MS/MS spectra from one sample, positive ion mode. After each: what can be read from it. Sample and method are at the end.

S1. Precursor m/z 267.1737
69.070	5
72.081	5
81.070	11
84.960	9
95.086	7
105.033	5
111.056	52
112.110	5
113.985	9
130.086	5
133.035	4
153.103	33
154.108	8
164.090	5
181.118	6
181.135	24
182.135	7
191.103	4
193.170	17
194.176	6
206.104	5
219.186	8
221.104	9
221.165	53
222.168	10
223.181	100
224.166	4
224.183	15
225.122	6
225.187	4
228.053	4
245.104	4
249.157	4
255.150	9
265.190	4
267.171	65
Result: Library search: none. Tentative formulas, best first: C14H23N2O3+ (score 0.57, explains 54%). If C14H23N2O3+: fragments: 223.181 C13H23N2O+, 221.165 C13H21N2O+, 193.170 C12H21N2+, 153.103 C8H13N2O+, 130.086 C6H12NO2+, 111.056 C5H7N2O+, 105.033 C7H5O+, 95.086 C7H11+, 81.070 C6H9+, 72.081 C4H10N+, 69.070 C5H9+. Mass differences fit CO2 to 223.181, CH2O2 to 221.165, C2H2O3 to 193.170. RT = 1685 s

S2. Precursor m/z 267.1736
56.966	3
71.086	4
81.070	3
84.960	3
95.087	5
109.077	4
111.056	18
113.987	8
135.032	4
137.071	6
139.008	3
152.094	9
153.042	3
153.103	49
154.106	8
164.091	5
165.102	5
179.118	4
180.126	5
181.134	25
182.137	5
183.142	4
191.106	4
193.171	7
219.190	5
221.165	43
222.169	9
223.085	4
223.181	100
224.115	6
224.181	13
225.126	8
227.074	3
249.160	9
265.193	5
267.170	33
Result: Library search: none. Tentative formulas, best first: C14H23N2O3+ (score 0.89, explains 57%). Top candidate: [M+H]+ of C14H22N2O3. If C14H23N2O3+: assigned ions: 249.160 C14H21N2O2+, 223.181 C13H23N2O+, 221.165 C13H21N2O+, 181.134 C10H17N2O+, 179.118 C10H15N2O+, 165.102 C9H13N2O+, 153.103 C8H13N2O+, 137.071 C7H9N2O+, 111.056 C5H7N2O+. Mass differences fit CO2 to 223.181, CH2O2 to 221.165. RT = 1686 s

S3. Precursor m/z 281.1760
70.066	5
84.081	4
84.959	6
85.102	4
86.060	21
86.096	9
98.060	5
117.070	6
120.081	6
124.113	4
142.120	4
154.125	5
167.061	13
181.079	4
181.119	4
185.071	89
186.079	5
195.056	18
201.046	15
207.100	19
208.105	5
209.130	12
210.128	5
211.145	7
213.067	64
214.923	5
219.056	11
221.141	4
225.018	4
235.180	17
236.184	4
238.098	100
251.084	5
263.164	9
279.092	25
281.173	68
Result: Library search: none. Formula: undetermined. Fragments with one fitting formula: 120.081 C8H10N+, 117.070 C9H9+, 86.096 C5H12N+, 70.066 C4H8N+. RT = 1690 s

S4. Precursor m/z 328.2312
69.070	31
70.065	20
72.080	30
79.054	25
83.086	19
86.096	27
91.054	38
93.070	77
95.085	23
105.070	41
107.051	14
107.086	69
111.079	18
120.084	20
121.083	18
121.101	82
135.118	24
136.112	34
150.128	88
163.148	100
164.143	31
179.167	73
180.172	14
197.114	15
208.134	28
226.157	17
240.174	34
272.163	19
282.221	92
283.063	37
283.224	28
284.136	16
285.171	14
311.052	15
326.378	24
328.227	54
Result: Ion C21H30NO2+, likely [M+H]+ of C21H29NO2; structure open. (p = 0.81). RT = 1691 s.
Fragment ions: 328.227 precursor | 208.134 C12H18NO2+ loss of C9H12 | 164.143 C11H18N+ loss of C10H12O2 | 163.148 C12H19+ loss of C9H11NO2 | 150.128 C10H16N+ loss of C11H14O2 | 136.112 C9H14N+ loss of C12H16O2 | 121.101 C9H13+ | 107.086 C8H11+ | 105.070 C8H9+ | 95.085 C7H11+ | 93.070 C7H9+ | 91.054 C7H7+ | 86.096 C5H12N+ | 83.086 C6H11+ | 79.054 C6H7+ | 70.065 C4H8N+ | 69.070 C5H9+

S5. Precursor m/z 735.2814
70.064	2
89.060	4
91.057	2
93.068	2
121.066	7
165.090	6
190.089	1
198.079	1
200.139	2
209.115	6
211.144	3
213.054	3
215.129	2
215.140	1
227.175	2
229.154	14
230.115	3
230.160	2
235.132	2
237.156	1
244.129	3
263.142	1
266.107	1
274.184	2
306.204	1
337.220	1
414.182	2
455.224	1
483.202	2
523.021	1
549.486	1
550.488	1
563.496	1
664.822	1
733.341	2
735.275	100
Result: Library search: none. Formula: undetermined. Fragments with one fitting formula: 89.060 C4H9O2+. Commonly read as 89.060 (polyethylene glycol unit), though other structures fit. RT = 1691 s

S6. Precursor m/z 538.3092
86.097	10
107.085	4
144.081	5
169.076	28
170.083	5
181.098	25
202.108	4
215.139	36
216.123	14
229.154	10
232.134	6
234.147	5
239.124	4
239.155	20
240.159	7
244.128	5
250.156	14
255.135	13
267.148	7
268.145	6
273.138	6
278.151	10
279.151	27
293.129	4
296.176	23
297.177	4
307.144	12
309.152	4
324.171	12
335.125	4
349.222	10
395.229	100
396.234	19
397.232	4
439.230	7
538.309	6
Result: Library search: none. Formula: undetermined. Fragments with one fitting formula: 144.081 C10H10N+, 86.097 C5H12N+. RT = 1696 s

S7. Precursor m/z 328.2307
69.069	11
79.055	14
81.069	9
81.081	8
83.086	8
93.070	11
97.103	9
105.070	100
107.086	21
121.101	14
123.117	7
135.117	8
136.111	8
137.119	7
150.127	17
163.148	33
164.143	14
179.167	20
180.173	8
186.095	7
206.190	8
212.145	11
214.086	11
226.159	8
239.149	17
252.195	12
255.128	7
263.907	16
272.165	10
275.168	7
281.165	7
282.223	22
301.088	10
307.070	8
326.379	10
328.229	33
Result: Ion C21H30NO2+, likely [M+H]+ of C21H29NO2; structure open. (p = 0.70). RT = 1700 s.
Fragment ions: 328.229 precursor | 272.165 C17H22NO2+ loss of C4H8 | 252.195 C15H26NO2+ loss of C6H4 | 226.159 C16H20N+ loss of C5H10O2 | 214.086 C13H12NO2+ loss of C8H18 | 206.190 C14H24N+ loss of C7H6O2 | 164.143 C11H18N+ loss of C10H12O2 | 163.148 C12H19+ loss of C9H11NO2 | 135.117 C10H15+ loss of C11H15NO2 | 123.117 C9H15+ | 121.101 C9H13+ | 107.086 C8H11+ | 105.070 C8H9+ | 93.070 C7H9+ | 83.086 C6H11+ | 79.055 C6H7+ | 69.069 C5H9+

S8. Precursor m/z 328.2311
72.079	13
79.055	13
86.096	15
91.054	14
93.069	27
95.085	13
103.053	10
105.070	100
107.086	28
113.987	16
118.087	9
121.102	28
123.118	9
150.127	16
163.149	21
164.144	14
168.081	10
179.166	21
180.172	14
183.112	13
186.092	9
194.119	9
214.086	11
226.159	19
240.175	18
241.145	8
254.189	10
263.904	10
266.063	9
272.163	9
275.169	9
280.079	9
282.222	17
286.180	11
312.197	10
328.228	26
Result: Tentative composition C21H30NO2+. A better scan would help confirm this. (p = 0.89). RT = 1701 s.
Fragment ions: 328.228 precursor | 312.197 C20H26NO2+ loss of CH4 | 286.180 C18H24NO2+ loss of C3H6 | 282.222 C20H28N+ loss of CH2O2 | 240.175 C17H22N+ loss of C4H8O2 | 226.159 C16H20N+ loss of C5H10O2 | 214.086 C13H12NO2+ loss of C8H18 | 194.119 C11H16NO2+ loss of C10H14 | 186.092 C12H12NO+ loss of C9H18O | 168.081 C12H10N+ loss of C9H20O2 | 164.144 C11H18N+ loss of C10H12O2 | 163.149 C12H19+ loss of C9H11NO2 | 150.127 C10H16N+ loss of C11H14O2 | 123.118 C9H15+ | 121.102 C9H13+ | 118.087 C5H12NO2+ | 107.086 C8H11+ | 105.070 C8H9+ | 95.085 C7H11+ | 93.069 C7H9+ | 91.054 C7H7+ | 86.096 C5H12N+ | 79.055 C6H7+

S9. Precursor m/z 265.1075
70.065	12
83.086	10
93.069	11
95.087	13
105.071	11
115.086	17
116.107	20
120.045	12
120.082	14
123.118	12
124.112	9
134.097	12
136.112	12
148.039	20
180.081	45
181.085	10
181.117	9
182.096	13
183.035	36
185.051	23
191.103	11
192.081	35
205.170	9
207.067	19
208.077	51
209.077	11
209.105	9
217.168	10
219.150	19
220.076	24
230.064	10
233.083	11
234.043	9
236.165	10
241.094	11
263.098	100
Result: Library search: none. Formula: undetermined. Fragments with one fitting formula: 134.097 C9H12N+, 123.118 C9H15+, 116.107 C6H14NO+, 115.086 C5H11N2O+, 83.086 C6H11+, 70.065 C4H8N+. RT = 1701 s

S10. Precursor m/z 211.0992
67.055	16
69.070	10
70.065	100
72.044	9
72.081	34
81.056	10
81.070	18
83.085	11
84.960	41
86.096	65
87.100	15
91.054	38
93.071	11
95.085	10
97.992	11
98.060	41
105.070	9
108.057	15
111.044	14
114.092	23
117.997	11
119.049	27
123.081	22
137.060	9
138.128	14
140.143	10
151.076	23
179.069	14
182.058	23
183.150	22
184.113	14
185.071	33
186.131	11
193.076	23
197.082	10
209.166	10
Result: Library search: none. Formula: undetermined. Mass differences fit C2H4O2 to 151.076. Fragments with one fitting formula: 105.070 C8H9+, 95.085 C7H11+, 93.071 C7H9+, 91.054 C7H7+, 83.085 C6H11+, 81.070 C6H9+, 72.081 C4H10N+, 70.065 C4H8N+, 69.070 C5H9+, 67.055 C5H7+. Commonly read as 91.054 (benzyl or tropylium), 70.065 (proline immonium), though other structures fit. RT = 1703 s

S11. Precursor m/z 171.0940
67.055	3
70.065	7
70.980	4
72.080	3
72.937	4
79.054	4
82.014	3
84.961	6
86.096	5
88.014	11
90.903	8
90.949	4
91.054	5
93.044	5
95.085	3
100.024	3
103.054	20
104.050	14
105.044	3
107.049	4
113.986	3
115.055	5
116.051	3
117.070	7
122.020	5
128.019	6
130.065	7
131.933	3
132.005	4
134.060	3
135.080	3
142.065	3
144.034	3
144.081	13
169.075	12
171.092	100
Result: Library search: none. Tentative formulas, best first: C11H11N2+ (score 0.20, explains 49%). Mass differences fit HCN to 144.081. Fragments with one fitting formula: 144.081 C10H10N+, 117.070 C9H9+, 79.054 C6H7+, 72.080 C4H10N+, 70.065 C4H8N+, 67.055 C5H7+. Commonly read as 70.065 (proline immonium), though other structures fit. RT = 1704 s

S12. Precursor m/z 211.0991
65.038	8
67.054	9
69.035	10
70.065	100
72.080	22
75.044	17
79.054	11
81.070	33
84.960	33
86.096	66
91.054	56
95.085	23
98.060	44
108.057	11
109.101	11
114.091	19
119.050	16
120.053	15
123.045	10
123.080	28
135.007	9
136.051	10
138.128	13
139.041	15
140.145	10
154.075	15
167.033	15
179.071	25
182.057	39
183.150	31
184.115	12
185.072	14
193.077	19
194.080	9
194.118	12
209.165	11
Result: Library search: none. Formula: undetermined. Mass differences fit CH4O to 179.071, C5H8O4 to 79.054. Fragments with one fitting formula: 109.101 C8H13+, 91.054 C7H7+, 81.070 C6H9+, 79.054 C6H7+, 75.044 C3H7O2+, 72.080 C4H10N+, 70.065 C4H8N+, 67.054 C5H7+. Commonly read as 91.054 (benzyl or tropylium), 70.065 (proline immonium), though other structures fit. RT = 1704 s

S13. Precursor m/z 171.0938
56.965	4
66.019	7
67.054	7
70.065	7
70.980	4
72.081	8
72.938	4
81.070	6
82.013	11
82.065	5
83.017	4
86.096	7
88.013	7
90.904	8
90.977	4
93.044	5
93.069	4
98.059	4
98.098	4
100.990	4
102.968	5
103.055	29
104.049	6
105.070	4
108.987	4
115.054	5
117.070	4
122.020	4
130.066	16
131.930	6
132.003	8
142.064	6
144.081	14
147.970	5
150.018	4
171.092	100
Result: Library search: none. Tentative formulas, best first: C11H11N2+ (score 0.31, explains 54%). Mass differences fit HCN to 144.081, C6H6 to 93.044. Fragments with one fitting formula: 144.081 C10H10N+, 130.066 C9H8N+, 117.070 C9H9+, 115.054 C9H7+, 103.055 C8H7+, 86.096 C5H12N+, 82.065 C5H8N+, 81.070 C6H9+, 72.081 C4H10N+, 70.065 C4H8N+, 67.054 C5H7+. Commonly read as 130.066 (indole methylene), 86.096 (leucine or isoleucine immonium), 70.065 (proline immonium), though other structures fit. RT = 1706 s

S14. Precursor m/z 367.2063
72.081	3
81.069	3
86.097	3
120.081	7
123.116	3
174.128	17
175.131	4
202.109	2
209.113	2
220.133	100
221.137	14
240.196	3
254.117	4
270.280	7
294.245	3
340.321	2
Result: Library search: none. Tentative formulas, best first: C22H27N2O3+ (score 0.10, explains 46%). Fragments with one fitting formula: 174.128 C12H16N+, 120.081 C8H10N+. RT = 1706 s

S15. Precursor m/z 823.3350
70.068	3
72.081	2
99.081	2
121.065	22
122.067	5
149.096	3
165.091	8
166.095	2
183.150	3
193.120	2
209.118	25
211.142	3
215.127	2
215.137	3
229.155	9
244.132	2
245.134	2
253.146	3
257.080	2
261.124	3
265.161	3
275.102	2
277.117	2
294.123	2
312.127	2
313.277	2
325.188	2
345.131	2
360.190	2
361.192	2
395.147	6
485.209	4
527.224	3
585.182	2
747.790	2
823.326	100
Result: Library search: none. Formula: undetermined. Fragments with one fitting formula: 149.096 C10H13O+, 121.065 C8H9O+, 99.081 C6H11O+, 72.081 C4H10N+. RT = 1708 s

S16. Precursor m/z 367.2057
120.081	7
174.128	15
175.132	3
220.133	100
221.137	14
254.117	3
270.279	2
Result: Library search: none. Tentative formulas, best first: C22H27N2O3+ (score 0.67, explains 73%). Top candidate: [M+H]+ of C22H26N2O3. If C22H27N2O3+: main product ions: 220.133 C13H18NO2+, 174.128 C12H16N+, 120.081 C8H10N+. RT = 1709 s

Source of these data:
Mass spectrometer: maXis
Preparation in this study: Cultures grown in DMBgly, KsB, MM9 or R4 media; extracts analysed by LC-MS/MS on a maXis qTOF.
Sample metadata: run type: medium control; medium: MM9
Dataset: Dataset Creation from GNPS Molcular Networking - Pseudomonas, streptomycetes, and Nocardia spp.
Keywords: paired omics, Pseudomonas, Nocardia, Streptomycetes
MassIVE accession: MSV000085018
